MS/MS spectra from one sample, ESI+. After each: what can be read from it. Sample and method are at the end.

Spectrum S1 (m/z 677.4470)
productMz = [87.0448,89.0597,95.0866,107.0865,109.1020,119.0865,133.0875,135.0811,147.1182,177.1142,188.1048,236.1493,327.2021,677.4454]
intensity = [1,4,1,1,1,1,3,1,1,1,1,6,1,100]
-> The ion is C33H66NaO12+. This ion alone may not settle the call. RT 292 s.

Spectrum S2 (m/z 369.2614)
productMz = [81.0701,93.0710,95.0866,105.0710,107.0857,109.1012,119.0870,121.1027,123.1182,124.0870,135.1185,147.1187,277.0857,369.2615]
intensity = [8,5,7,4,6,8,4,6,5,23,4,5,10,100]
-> Low-mass fragments fit 109.1012 C8H13+, 107.0857 C8H11+, 81.0701 C6H9+. RT 295 s.

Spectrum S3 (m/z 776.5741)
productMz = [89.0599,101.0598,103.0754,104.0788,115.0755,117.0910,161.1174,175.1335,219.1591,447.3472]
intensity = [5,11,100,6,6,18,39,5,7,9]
annotation = ["C4H9O2+","C5H9O2+","C5H11O2+","","C6H11O2+","C6H13O2+","C8H17O3+","C9H19O3+","C11H23O4+",""]
-> C38H82NO14+; most likely C38H78O14 as [M+NH4]+. No structure assigned. (p = 0.83). RT 296 s.
Possible structures for C38H78O14 [M+NH4]+ (probability): CC(O)COC(C)COC(C)COC(C)COC(C)COC(C)COC(C)COC(C)COC(C)COC(C)COC(C)COC(C)COCCO (in silico) (0.06); CCOCC(O)COC(C)COC(C)COC(C)COC(C)COC(C)COC(C)COC(C)COC(C)COC(C)COC(C)COC(C)CO (0.06); CC(CO)OCC(C)OCC(C)OCC(C)OCC(C)OCC(C)OCC(C)OCC(C)OCC(C)OCC(C)OCC(C)OCC(C)OCCO (in silico) (0.05); none of these (0.83)

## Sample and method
Organism or sample type: Zea mays
Mass spectrometer: Q-Exactive
Preparation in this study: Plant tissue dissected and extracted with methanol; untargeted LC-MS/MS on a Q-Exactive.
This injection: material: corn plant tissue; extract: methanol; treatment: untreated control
Study: Corn-Bacillus Interaction V
MassIVE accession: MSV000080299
